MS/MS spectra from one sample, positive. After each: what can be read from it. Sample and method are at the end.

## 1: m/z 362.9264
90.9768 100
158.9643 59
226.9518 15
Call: Probably not a sample metabolite as such: salt cluster ion, C5H5O10Na6+. It comes off at 7.8 min.

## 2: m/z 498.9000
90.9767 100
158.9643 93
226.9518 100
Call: Probably not a sample metabolite as such: salt cluster ion, C7H3O10F6Na6+. It comes off at 7.8 min.

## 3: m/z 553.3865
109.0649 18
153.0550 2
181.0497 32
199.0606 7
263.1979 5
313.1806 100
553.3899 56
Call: Tentatively vitamin e succinate, Cc1c(C)c2c(c(C)c1OC(=O)CCC(=O)O)CCC(C)(CCCC(C)CCCC(C)CCCC(C)C)O2 or a related isomer (C33H54O5, [M+Na]+). It comes off at 7.8 min.
Possible structures for C33H54O5 [M+Na]+ (probability): vitamin e succinate, Cc1c(C)c2c(c(C)c1OC(=O)CCC(=O)O)CCC(C)(CCCC(C)CCCC(C)CCCC(C)C)O2: 0.56 | not listed: 0.44
Fragment ions: 109.0649 C7H9O+ | 181.0497 C9H9O4+ | 199.0606 C9H11O5+ | 263.1979 C15H28NaO2+ | 313.1806 C20H25O3+ | 553.3899 precursor

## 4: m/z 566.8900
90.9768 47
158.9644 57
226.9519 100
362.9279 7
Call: Reads as inorganic or metal-containing ion. It comes off at 7.9 min.

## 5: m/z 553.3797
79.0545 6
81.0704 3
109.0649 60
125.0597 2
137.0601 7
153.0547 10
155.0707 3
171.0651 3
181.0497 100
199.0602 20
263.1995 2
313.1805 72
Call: No confident match or formula. It comes off at 7.9 min.

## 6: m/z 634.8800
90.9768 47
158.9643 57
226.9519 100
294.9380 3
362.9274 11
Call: Reads as inorganic or metal-containing ion. It comes off at 7.9 min.

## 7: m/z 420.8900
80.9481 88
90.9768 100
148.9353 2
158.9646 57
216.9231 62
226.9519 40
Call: Reads as inorganic or metal-containing ion. It comes off at 7.9 min.

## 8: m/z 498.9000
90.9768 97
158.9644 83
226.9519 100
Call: Probably not a sample metabolite as such: salt cluster ion, C7H3O10F6Na6+. It comes off at 7.9 min.

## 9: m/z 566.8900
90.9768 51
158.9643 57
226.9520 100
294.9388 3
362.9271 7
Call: Reads as inorganic or metal-containing ion. It comes off at 7.9 min.

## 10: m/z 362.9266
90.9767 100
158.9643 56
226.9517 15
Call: Probably not a sample metabolite as such: salt cluster ion, C5H5O10Na6+. It comes off at 8.0 min.

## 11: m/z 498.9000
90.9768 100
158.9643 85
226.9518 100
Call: Probably not a sample metabolite as such: salt cluster ion, C7H3O10F6Na6+. It comes off at 8.0 min.

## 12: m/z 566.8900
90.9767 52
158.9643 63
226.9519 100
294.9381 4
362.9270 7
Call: Reads as inorganic or metal-containing ion. It comes off at 8.0 min.

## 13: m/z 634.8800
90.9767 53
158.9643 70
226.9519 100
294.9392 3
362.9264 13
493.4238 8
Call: Reads as inorganic or metal-containing ion. It comes off at 8.0 min.

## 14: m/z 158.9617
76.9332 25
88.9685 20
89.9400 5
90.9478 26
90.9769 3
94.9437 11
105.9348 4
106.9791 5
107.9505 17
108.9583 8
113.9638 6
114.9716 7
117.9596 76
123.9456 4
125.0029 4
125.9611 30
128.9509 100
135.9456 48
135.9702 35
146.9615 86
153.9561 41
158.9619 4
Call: Reads as inorganic or metal-containing ion. It comes off at 8.1 min.

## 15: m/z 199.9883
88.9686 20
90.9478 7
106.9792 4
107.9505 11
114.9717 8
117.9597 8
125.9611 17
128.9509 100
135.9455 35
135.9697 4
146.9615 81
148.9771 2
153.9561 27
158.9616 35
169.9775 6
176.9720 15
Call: Reads as inorganic or metal-containing ion. It comes off at 8.1 min.

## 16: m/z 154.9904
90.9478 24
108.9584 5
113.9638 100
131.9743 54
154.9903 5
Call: Reads as inorganic or metal-containing ion. It comes off at 8.2 min.

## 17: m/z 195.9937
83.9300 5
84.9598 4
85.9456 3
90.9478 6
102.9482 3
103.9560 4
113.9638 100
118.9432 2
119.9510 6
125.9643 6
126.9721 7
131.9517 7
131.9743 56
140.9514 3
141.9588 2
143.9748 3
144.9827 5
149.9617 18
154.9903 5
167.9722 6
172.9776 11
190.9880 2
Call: Reads as inorganic or metal-containing ion. It comes off at 8.2 min.

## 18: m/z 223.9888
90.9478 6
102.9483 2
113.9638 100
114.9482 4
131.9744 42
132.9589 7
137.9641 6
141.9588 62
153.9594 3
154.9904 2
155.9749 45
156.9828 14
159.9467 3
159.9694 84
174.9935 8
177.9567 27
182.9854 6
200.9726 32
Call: Reads as inorganic or metal-containing ion. It comes off at 8.2 min.

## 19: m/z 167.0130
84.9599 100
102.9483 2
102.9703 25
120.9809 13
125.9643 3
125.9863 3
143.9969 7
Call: Reads as inorganic or metal-containing ion. It comes off at 8.2 min.

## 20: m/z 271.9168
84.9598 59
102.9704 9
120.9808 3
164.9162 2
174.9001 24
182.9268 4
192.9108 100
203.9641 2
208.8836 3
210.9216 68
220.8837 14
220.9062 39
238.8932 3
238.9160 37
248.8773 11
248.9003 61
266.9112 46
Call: Reads as inorganic or metal-containing ion. It comes off at 8.2 min.

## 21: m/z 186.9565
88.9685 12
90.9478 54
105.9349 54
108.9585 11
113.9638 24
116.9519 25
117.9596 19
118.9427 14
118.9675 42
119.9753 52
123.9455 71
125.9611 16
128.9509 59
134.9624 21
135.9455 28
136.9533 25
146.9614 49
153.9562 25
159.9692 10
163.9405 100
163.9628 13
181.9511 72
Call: Reads as inorganic or metal-containing ion. It comes off at 8.2 min.

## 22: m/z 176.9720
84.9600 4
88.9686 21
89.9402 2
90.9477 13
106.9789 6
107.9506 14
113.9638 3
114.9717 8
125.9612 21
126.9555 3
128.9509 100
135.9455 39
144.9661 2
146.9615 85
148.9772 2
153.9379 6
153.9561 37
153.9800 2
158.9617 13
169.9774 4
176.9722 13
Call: Reads as inorganic or metal-containing ion. It comes off at 8.3 min.

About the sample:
MS platform: Q-Exactive
Study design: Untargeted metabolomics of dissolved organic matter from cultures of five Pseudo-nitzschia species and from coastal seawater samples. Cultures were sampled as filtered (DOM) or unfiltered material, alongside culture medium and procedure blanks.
Run details: run type: blank
Project: Pseudonitzschia Metabolomes
